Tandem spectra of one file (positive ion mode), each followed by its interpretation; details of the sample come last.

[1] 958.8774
[575.648 : 8 C41H83+; 577.642 : 14; 603.679 : 48 C43H87+; 631.694 : 40; 657.790 : 4; 659.707 : 100 C46H91O+; 685.712 : 13; 687.762 : 7; 941.194 : 3; 941.976 : 32]
-> Ion formula probably C61H116NO6+. This scan alone may not settle the call. Estimated probability 0.81. RT = 72.5 min

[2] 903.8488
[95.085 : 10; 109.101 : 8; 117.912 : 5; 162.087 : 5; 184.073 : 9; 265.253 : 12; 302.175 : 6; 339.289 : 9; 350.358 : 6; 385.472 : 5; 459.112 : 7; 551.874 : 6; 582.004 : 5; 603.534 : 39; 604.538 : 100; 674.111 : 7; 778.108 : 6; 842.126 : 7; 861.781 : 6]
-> Ion formula probably C57H111N2O5+. This ion alone may not settle the call. RT = 72.4 min

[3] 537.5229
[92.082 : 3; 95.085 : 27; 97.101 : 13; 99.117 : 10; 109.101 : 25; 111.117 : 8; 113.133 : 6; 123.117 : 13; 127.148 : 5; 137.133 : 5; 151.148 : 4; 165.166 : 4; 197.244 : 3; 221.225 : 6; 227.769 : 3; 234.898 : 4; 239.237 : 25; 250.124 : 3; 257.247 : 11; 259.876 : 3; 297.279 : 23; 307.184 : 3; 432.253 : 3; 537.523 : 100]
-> Candidate ion formulas, none certain: C35H69O3+ (77% of fragment height). The first would be C35H68O3 as [M+H]+. Under C35H69O3+: main product ions: 297.279 C19H37O2+, 257.247 C16H33O2+, 239.237 C16H31O+, 151.148 C11H19+, 137.133 C10H17+, 127.148 C9H19+, 123.117 C9H15+, 113.133 C8H17+, 111.117 C8H15+, 109.101 C8H13+, 99.117 C7H15+, 97.101 C7H13+, 95.085 C7H11+. RT = 72.3 min

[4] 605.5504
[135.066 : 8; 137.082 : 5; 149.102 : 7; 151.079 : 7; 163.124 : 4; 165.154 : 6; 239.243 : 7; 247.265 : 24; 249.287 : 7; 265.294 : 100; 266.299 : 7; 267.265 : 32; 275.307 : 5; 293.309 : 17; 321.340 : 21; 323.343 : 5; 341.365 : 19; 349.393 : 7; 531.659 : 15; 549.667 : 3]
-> The ion is C39H73O4+. This scan alone may not settle the call. RT = 72.5 min

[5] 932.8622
[549.614 : 7; 575.576 : 4; 577.587 : 27; 579.588 : 4; 603.632 : 34; 605.622 : 51 C41H81O2+; 607.584 : 3; 631.660 : 50; 633.639 : 100; 659.647 : 30; 661.687 : 9 C45H89O2+; 915.852 : 23]
-> Ion formula probably C59H114NO6+. Estimated probability 0.81. RT = 72.6 min

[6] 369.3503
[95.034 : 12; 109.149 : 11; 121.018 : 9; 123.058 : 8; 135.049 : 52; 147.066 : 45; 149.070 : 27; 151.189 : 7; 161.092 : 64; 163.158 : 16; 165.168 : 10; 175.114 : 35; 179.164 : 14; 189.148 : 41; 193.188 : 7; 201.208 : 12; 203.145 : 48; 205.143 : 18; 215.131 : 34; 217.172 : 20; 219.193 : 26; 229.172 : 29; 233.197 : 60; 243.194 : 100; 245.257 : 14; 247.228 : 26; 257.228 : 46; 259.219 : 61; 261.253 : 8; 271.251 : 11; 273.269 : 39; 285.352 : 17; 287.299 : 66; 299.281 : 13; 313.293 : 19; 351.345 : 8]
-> The ion is C27H45+. This scan alone may not settle the call. Some main peaks are unassigned, so the spectrum may be mixed. RT = 72.1 min

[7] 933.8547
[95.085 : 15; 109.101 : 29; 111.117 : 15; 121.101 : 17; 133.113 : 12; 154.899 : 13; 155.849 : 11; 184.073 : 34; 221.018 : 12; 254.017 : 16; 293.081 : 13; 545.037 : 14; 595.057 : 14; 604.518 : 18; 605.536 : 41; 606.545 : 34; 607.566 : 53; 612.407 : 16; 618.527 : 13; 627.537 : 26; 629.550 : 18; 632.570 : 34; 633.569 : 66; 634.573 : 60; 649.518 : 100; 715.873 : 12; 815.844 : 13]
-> Fragments with one fitting formula: 121.101 C9H13+, 111.117 C8H15+, 109.101 C8H13+, 95.085 C7H11+. RT = 72.0 min

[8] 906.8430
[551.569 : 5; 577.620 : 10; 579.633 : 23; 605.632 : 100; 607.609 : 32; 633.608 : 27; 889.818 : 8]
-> Ion formula probably C57H112NO6+. This scan alone may not settle the call. RT = 72.4 min

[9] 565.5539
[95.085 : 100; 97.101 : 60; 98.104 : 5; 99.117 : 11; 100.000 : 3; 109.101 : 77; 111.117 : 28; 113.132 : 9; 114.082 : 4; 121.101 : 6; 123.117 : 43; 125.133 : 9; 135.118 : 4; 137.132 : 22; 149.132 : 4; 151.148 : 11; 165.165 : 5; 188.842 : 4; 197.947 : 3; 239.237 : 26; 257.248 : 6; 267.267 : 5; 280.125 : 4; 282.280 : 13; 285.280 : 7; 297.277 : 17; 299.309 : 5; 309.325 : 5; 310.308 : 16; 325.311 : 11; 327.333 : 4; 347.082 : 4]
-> Candidate ion formulas, none certain: C37H73O3+ (86% of fragment height). The first would be C37H72O3 as [M+H]+. Under C37H73O3+: fragments: 325.311 C21H41O2+, 297.277 C19H37O2+, 285.280 C18H37O2+, 267.267 C18H35O+, 257.248 C16H33O2+, 239.237 C16H31O+, 151.148 C11H19+, 149.132 C11H17+, 137.132 C10H17+, 125.133 C9H17+, 123.117 C9H15+, 121.101 C9H13+, 113.132 C8H17+, 111.117 C8H15+, 109.101 C8H13+, 99.117 C7H15+, 97.101 C7H13+, 95.085 C7H11+. RT = 72.1 min

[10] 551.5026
[95.085 : 36 C7H11+; 97.101 : 12 C7H13+; 109.101 : 25 C8H13+; 111.117 : 5 C8H15+; 123.117 : 16 C9H15+; 125.133 : 3 C9H17+; 137.132 : 8 C10H17+; 151.148 : 4 C11H19+; 165.164 : 3 C12H21+; 211.205 : 1; 221.226 : 4 C16H29+; 239.237 : 25 C16H31O+; 439.203 : 3; 495.264 : 5; 551.502 : 100 C35H67O4+ precursor]
-> The ion is C35H67O4+. Likely class: Glycerolipids. Estimated probability 1.00. RT = 72.2 min

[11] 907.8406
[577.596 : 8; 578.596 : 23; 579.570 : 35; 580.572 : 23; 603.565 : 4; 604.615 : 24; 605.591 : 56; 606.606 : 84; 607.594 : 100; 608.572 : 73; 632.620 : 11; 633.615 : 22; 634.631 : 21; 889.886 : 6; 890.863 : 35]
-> Ion formula probably C56H111N2O6+. This ion alone may not settle the call. RT = 71.8 min

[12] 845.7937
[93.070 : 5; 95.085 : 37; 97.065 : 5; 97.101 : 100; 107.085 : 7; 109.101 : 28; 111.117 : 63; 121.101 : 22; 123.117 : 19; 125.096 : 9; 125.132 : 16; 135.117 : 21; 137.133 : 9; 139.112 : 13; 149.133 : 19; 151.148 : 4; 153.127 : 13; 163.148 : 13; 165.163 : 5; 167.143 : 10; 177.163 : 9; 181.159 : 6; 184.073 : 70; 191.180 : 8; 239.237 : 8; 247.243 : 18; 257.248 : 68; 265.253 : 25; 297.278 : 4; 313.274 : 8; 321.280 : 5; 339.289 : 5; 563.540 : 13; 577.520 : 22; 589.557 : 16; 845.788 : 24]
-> Fragments with one fitting formula: 165.163 C12H21+, 163.148 C12H19+, 153.127 C10H17O+, 149.133 C11H17+, 139.112 C9H15O+, 137.133 C10H17+, 135.117 C10H15+, 125.132 C9H17+, 123.117 C9H15+, 121.101 C9H13+, 111.117 C8H15+, 109.101 C8H13+, 107.085 C8H11+, 97.101 C7H13+, 97.065 C6H9O+, 95.085 C7H11+, 93.070 C7H9+. RT = 72.4 min

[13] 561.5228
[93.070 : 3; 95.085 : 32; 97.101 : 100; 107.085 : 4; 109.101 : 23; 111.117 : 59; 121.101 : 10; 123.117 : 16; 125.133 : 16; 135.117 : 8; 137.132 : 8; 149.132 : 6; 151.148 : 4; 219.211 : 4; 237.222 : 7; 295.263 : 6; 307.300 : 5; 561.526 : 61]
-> Candidate ion formulas, none certain: C37H69O3+ (100% of fragment height). Under C37H69O3+: assigned ions: 307.300 C21H39O+, 295.263 C19H35O2+, 237.222 C16H29O+, 219.211 C16H27+, 151.148 C11H19+, 149.132 C11H17+, 137.132 C10H17+, 135.117 C10H15+, 125.133 C9H17+, 123.117 C9H15+, 121.101 C9H13+, 111.117 C8H15+, 109.101 C8H13+, 97.101 C7H13+, 95.085 C7H11+. RT = 71.7 min

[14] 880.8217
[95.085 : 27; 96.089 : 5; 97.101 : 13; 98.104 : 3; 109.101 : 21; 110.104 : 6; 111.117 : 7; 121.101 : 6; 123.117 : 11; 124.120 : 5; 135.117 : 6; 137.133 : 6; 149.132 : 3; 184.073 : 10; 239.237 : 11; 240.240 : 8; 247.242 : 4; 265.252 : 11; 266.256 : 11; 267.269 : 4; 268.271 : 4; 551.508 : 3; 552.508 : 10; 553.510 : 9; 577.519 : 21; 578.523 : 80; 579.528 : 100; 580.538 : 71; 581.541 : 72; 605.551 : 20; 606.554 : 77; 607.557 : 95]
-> Ion formula probably C55H108NO6+. What was isolated is the M+2 isotope of that ion. RT = 71.8 min

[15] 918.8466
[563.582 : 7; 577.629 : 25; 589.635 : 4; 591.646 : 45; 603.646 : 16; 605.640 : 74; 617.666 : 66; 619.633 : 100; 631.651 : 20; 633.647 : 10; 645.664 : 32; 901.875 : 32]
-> Ion formula probably C58H112NO6+. RT = 72.2 min

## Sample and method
Sample origin: Homo sapiens
Instrument: LTQ Orbitrap Velos
Study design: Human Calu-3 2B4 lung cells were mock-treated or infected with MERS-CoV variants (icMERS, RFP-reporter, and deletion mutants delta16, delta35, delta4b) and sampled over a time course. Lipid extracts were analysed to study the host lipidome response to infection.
Method: lipidomics, positive mode
Treatment: icMERS-CoV infection
Material: Calu-3 2B4 cells
Time: 7 hours
Project: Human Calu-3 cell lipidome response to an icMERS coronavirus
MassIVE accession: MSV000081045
